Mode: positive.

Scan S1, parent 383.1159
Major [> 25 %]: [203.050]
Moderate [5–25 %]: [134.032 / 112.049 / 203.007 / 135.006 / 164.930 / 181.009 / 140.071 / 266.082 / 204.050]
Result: Ion formula probably C12H24NaO12+. This ion alone may not settle the call. Estimated probability 0.51. Elutes at 21 s.
Peak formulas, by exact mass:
203.050 C6H12NaO6+ (loss of C6H12O6)

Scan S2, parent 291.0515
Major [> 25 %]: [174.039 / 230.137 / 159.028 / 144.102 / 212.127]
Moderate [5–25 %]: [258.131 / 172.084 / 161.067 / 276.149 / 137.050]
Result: No confident formula. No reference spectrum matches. Elutes at 26 s.

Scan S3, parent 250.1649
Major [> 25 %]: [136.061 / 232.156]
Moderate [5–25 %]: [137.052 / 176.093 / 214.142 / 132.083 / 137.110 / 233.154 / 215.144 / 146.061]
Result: No confident formula. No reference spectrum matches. Elutes at 49 s.

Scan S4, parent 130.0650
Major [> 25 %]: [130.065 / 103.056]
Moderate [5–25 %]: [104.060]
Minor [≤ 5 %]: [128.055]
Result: Ion formula probably C9H8N+. A better scan would help confirm this. Elutes at 90 s.

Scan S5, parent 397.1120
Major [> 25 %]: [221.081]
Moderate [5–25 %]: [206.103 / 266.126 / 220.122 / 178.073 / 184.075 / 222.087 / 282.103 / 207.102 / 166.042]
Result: Ranked ion formulas (unconfirmed): C20H18FN4O2S+ (96% of fragment height). The first would be C20H17FN4O2S as [M+H]+. Under C20H18FN4O2S+: peaks explained: 266.126 C16H16N3O+, 166.042 C7H8N3S+. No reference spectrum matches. Elutes at 170 s.

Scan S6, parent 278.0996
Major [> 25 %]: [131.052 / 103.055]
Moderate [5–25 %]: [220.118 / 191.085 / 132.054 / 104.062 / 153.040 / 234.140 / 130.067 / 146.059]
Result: Ion formula probably C14H16NO5+. A better scan would help confirm this. Much of the strong signal is not assigned to this ion. Elutes at 202 s.

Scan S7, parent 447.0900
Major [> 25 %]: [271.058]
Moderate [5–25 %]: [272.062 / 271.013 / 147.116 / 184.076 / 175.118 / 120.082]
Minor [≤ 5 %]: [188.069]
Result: Ion C21H19O11+, likely [M+H]+ of C21H18O11; structure open. Estimated probability 0.76. Elutes at 211 s.
Peak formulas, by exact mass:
271.058 C15H11O5+ (loss of C6H8O6)

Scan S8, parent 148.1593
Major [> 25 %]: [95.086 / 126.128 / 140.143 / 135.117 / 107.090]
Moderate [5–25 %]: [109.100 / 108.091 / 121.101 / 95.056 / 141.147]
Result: No confident formula. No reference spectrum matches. Elutes at 224 s.

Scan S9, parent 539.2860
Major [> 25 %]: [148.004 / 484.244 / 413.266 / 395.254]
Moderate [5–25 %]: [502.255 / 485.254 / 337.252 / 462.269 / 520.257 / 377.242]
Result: Ion formula probably C26H45NNaO7S+. What was isolated is the M+1 isotope of that ion. Estimated probability 0.79. Elutes at 248 s.

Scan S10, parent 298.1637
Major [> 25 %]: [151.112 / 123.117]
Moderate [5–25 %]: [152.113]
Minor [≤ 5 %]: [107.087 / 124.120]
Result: Ion formula probably C15H24NO5+. Estimated probability 0.79. Elutes at 252 s.
Peak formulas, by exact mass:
123.117 C9H15+ (loss of C6H9NO5)
151.112 C10H15O+ (loss of C5H9NO4)

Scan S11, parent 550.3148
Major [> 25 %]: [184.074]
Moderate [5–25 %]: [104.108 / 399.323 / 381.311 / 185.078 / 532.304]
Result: Composition C26H49NO9P+; not identified further. A better scan would help confirm this. Estimated probability 0.97. Elutes at 285 s.
Peak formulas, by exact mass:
381.311 C20H46O4P+ (loss of C6H3NO5)
532.304 C26H47NO8P+ (loss of H2O)

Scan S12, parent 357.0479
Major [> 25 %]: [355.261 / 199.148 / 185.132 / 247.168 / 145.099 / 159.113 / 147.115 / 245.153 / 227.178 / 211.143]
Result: No confident formula. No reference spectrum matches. Elutes at 297 s.

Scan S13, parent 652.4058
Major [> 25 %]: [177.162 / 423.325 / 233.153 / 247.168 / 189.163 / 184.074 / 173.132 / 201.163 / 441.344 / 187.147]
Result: Small ions: 173.132 C13H17+. No confident formula. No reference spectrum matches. Elutes at 310 s.

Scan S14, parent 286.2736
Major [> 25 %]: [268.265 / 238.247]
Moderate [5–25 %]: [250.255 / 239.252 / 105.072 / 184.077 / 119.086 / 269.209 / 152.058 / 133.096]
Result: Ion C17H36NO2+, likely [M+H]+ of C17H35NO2; structure open. Estimated probability 0.85. Elutes at 313 s.
Peak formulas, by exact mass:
119.086 C9H11+ (loss of C8H25NO2)
268.265 C17H34NO+ (loss of H2O)

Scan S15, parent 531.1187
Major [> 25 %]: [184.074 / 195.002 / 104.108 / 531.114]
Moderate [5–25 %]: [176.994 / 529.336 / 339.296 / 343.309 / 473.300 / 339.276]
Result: Small ions: 104.108 C5H14NO+. No confident formula. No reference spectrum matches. Elutes at 397 s.

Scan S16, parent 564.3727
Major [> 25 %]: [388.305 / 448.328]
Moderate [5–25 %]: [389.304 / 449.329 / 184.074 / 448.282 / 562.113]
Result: No confident formula. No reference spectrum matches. Elutes at 404 s.

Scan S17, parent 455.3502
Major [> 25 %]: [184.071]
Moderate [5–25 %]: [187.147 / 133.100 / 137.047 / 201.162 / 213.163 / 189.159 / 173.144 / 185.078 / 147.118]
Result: Small ions: 147.118 C11H15+. No confident formula. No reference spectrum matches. Elutes at 420 s.

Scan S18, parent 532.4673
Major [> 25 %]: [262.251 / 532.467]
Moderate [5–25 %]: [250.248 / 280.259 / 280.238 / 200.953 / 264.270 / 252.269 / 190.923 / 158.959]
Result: A weak lead: Cer 32:1;O2, C32H63NO3, [M+Na]+. This ion alone may not settle the call. Estimated probability 0.52. Elutes at 541 s.
Peak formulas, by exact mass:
250.248 C15H33NNa+
252.269 C17H34N+
264.270 C18H34N+
280.259 C16H35NNaO+
532.467 precursor

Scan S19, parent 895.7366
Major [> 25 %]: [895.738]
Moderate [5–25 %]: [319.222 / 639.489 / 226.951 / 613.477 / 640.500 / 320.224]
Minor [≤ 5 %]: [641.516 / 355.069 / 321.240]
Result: Ion formula probably C55H100NaO7+. Elutes at 567 s.
Peak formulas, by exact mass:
319.222 C18H32NaO3+
639.489 C39H68NaO5+
641.516 C41H69O5+
895.738 precursor

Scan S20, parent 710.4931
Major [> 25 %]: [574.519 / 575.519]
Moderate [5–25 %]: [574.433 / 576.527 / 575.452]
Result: Ranked ion formulas (unconfirmed): C36H73NO10P+ (76% of fragment height). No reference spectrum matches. Elutes at 579 s.

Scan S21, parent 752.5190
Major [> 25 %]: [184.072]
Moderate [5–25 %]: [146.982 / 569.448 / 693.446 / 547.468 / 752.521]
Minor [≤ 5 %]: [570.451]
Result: Ion formula probably C42H75NO8P+. Class: Glycerophospholipids. Estimated probability 0.50. Elutes at 732 s.
Peak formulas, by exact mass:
184.072 C5H15NO4P+
547.468 C35H63O4+
693.446 C39H66O8P+ (loss of C3H9N)
752.521 precursor

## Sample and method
Source given for the study: animalia
MS platform: maXis
Preparation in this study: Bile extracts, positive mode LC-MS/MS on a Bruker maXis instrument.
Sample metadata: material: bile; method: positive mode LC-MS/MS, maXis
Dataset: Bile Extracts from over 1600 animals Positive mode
